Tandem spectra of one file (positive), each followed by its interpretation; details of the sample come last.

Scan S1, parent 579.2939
strong (>30%): 155.0105 [C3H8O5P+] 263.2372 [C18H31O+] 337.2739 [C21H37O3+]
medium (5-30%): 67.0550 [C5H7+] 81.0705 [C6H9+] 83.0863 [C6H11+] 95.0861 [C7H11+] 98.9848 [H4O4P+] 109.1018 [C8H13+] 121.1016 [C9H13+] 123.1173 [C9H15+] 163.1480 [C12H19+] 245.2267 [C18H29+] 317.0634 [C9H18O10P+]
weak (<5%): 69.0708 79.0550 93.0705 97.1018 107.0858 [C8H11+] 109.0290 119.0858 133.1017 [C10H13+] 135.1169 [C10H15+] 137.1324 [C10H17+] 147.1172 [C11H15+] 149.1333 [C11H17+] 151.1479 [C11H19+] 161.1323 [C12H17+] 165.1642 175.1484 243.0267 407.2772 425.2903 [C24H41O6+ (loss of C3H7O5P)] 561.2809
Assignment: Ion formula probably C27H48O11P+. Likely class: Glycerophospholipids. Retention time: 8.5 min.

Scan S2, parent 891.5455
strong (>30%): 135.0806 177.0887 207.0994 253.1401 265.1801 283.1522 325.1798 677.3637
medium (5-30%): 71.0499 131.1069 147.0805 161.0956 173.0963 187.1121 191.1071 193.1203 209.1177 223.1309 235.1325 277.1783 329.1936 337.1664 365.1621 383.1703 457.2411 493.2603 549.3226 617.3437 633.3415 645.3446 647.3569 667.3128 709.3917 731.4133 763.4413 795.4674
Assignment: Fragments with one fitting formula: 135.0806 C9H11O+, 131.1069 C7H15O2+, 71.0499 C4H7O+. Retention time: 7.8 min.

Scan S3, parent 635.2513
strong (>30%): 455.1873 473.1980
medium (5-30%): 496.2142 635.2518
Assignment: Losses from the precursor: C6H10O5 to 473.1980, C6H12O6 to 455.1873. Retention time: 8.5 min.

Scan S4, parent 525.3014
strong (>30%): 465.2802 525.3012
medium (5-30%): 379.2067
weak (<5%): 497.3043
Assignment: Losses from the precursor: C2H4O2 to 465.2802. Ranked ion formulas (unconfirmed): C35H41O4+ (score 0.29, explains 100%). Retention time: 8.3 min.

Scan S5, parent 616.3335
strong (>30%): 241.0861 [C15H13O3+] 259.0968 [C15H15O4+] 315.1594 [C19H23O4+] 433.1499
medium (5-30%): 97.0653 [C6H9O+] 115.0757 [C6H11O2+] 163.0390 [C9H7O3+] 185.0598 [C12H9O2+] 189.0912 [C12H13O2+] 213.0913 [C14H13O2+] 215.0700 [C13H11O3+] 227.2010 [C14H27O2+] 507.2254
weak (<5%): 57.0343 59.0497 79.0551 113.0602 123.8692 171.1391 233.1176 [C14H17O3+] 267.8498 405.1544 427.9715 449.7752 451.1645 494.9311 495.6958
Assignment: C30H50NO12+; most likely C30H46O12 as [M+NH4]+. No structure assigned. This ion alone may not settle the call. Retention time: 7.8 min.

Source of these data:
Organism or sample type: Berberis aquifolium
MS platform: Orbitrap Fusion
Sample: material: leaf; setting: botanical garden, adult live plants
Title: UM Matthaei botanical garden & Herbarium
